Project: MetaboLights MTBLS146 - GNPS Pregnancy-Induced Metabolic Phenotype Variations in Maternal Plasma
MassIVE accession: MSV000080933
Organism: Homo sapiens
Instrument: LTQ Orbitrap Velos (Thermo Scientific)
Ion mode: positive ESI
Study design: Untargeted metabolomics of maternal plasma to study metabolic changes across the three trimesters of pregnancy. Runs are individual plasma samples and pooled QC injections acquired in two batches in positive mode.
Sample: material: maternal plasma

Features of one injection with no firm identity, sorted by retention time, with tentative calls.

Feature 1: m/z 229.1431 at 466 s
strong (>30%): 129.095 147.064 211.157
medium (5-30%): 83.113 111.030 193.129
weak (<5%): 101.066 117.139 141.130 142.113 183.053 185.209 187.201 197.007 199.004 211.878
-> Composition C12H21O4+; not identified further. A better scan would help confirm this. Much of the strong signal is not assigned to this ion.

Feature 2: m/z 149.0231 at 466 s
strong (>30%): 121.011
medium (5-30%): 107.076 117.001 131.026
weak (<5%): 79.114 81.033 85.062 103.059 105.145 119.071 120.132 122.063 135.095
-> Ion formula probably C8H5O3+. A better scan would help confirm this. Much of the strong signal is not assigned to this ion.

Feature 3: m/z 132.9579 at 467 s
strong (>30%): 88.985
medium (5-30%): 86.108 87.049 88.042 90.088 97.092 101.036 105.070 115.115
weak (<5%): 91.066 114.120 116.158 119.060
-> Reads as inorganic or metal-containing ion. A better scan would help confirm this.

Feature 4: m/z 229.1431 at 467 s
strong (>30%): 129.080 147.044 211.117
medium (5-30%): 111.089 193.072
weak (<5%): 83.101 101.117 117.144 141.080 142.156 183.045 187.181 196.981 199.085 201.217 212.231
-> Composition C12H21O4+; not identified further. A better scan would help confirm this. Much of the strong signal is not assigned to this ion.

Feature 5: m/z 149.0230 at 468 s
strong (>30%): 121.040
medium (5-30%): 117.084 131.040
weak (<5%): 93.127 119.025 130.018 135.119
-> Ion formula probably C8H5O3+. A better scan would help confirm this. Much of the strong signal is not assigned to this ion.

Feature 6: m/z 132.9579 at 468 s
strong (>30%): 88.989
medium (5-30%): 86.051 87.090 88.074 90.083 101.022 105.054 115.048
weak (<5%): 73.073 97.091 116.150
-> Reads as inorganic or metal-containing ion. A better scan would help confirm this.

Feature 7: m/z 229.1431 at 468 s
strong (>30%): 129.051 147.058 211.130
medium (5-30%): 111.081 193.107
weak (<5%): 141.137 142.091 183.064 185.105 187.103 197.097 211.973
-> Ion formula probably C12H21O4+. A better scan would help confirm this.

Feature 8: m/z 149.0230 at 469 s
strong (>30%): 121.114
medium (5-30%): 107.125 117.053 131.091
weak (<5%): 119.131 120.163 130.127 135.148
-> Ion formula probably C8H5O3+. A better scan would help confirm this. Much of the strong signal is not assigned to this ion.

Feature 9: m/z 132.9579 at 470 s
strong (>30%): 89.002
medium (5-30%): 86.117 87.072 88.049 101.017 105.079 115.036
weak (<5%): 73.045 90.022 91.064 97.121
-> Reads as inorganic or metal-containing ion. A better scan would help confirm this.

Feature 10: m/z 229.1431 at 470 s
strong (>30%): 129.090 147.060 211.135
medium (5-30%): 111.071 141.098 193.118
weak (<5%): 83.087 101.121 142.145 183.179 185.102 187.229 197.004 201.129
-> C12H21O4+; most likely C12H20O4 as [M+H]+. No structure assigned. A better scan would help confirm this.
Fragment ions: 211.135: C12H19O3+; 129.090: C7H13O2+

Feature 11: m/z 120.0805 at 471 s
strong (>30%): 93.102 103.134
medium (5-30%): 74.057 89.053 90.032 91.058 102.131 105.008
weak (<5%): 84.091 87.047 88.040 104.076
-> Ion formula probably C8H10N+. A better scan would help confirm this. Much of the strong signal is not assigned to this ion.

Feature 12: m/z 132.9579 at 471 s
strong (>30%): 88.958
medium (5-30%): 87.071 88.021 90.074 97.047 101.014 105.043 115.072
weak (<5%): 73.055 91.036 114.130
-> Reads as inorganic or metal-containing ion. A better scan would help confirm this.

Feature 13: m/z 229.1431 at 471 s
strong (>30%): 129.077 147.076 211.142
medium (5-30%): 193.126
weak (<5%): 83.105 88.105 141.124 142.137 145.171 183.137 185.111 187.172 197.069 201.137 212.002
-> Ion formula probably C12H21O4+. A better scan would help confirm this. Much of the strong signal is not assigned to this ion.

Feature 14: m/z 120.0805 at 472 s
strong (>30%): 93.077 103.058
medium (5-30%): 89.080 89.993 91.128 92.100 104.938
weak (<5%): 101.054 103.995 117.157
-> Composition C8H10N+; not identified further. A better scan would help confirm this. Much of the strong signal is not assigned to this ion.

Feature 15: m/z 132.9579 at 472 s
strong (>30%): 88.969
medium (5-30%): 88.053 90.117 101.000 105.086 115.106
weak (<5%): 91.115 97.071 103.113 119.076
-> Reads as inorganic or metal-containing ion. A better scan would help confirm this.
